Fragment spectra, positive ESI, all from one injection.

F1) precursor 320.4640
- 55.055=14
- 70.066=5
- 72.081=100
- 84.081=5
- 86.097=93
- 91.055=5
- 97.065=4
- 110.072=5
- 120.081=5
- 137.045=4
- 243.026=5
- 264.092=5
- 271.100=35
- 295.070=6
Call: By mass alone: 91.055 C7H7+, 86.097 C5H12N+, 72.081 C4H10N+, 55.055 C4H7+. Possible markers: 86.097 (leucine or isoleucine immonium). No confident formula. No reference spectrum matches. RT = 198 s

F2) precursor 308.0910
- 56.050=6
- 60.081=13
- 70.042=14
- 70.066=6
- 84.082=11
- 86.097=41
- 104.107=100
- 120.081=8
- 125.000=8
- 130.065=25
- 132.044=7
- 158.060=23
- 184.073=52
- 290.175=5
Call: Tentative formulas, best first: C18H14NO4+ (93% of fragment height); C10H18N3O6S+ (97% of fragment height). Assuming C18H14NO4+: fragment formulas: 158.060 C10H8NO+, 132.044 C8H6NO+, 130.065 C9H8N+, 56.050 C3H6N+. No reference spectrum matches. RT = 199 s

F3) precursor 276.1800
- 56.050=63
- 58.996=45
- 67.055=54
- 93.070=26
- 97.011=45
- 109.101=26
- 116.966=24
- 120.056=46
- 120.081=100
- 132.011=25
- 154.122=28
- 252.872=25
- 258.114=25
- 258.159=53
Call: By mass alone: 120.081 C8H10N+, 109.101 C8H13+, 93.070 C7H9+, 67.055 C5H7+, 56.050 C3H6N+. Possible markers: 120.081 (phenylalanine immonium). Tentative formulas, best first: C17H26NS+ (46% of fragment height). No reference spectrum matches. RT = 198 s

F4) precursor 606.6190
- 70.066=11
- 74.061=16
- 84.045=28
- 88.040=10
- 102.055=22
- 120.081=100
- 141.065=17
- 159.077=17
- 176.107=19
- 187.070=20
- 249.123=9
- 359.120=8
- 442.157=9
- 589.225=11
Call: Tentative formulas, best first: C40H80NO2+ (54% of fragment height). Assuming C40H80NO2+: assigned ions: 120.081 C8H10N+, 102.055 C4H8NO2+, 88.040 C3H6NO2+, 84.045 C4H6NO+, 74.061 C3H8NO+, 70.066 C4H8N+. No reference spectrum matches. RT = 196 s

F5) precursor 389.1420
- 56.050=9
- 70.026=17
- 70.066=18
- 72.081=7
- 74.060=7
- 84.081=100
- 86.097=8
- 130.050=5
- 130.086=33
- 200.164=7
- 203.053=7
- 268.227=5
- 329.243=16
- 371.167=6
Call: By mass alone: 86.097 C5H12N+, 84.081 C5H10N+, 74.060 C3H8NO+, 72.081 C4H10N+, 70.066 C4H8N+, 56.050 C3H6N+. Possible markers: 84.081 (lysine or pipecolate immonium), 70.066 (proline immonium). No confident formula. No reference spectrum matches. RT = 198 s

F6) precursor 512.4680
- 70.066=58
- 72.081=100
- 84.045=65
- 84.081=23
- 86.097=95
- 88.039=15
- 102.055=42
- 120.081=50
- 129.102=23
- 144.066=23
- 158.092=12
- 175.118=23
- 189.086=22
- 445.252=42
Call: By mass alone: 144.066 C6H10NO3+, 120.081 C8H10N+, 102.055 C4H8NO2+, 88.039 C3H6NO2+, 86.097 C5H12N+, 84.081 C5H10N+, 84.045 C4H6NO+, 72.081 C4H10N+, 70.066 C4H8N+. Possible markers: 120.081 (phenylalanine immonium), 84.081 (lysine or pipecolate immonium), 84.045 (glutamate or glutamine fragment). Tentative formulas, best first: C31H62NO4+ (68% of fragment height). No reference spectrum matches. RT = 198 s

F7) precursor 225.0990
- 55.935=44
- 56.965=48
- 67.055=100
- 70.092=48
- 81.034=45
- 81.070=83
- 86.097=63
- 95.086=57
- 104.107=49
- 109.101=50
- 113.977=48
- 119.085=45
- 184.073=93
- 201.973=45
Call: By mass alone: 109.101 C8H13+, 104.107 C5H14NO+, 95.086 C7H11+, 86.097 C5H12N+, 81.070 C6H9+, 67.055 C5H7+. Possible markers: 104.107 (choline). Tentative formulas, best first: C9H13N4O3+ (68% of fragment height). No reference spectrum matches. RT = 196 s

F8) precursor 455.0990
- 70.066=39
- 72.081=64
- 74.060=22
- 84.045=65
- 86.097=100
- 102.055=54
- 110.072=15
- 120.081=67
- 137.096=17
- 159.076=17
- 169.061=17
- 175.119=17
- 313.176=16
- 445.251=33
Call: By mass alone: 102.055 C4H8NO2+, 86.097 C5H12N+, 84.045 C4H6NO+, 74.060 C3H8NO+, 72.081 C4H10N+, 70.066 C4H8N+. Possible markers: 86.097 (leucine or isoleucine immonium), 84.045 (glutamate or glutamine fragment), 70.066 (proline immonium). No confident formula. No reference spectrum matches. RT = 196 s

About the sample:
Organism: Papio
Instrument: Q Exactive
Study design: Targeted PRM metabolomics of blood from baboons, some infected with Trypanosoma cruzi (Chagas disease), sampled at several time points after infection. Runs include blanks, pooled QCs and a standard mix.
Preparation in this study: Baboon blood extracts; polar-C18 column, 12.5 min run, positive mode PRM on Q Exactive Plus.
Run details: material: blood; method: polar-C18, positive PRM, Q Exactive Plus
Data set: Massive UTEP BB Pos PRM 04192019
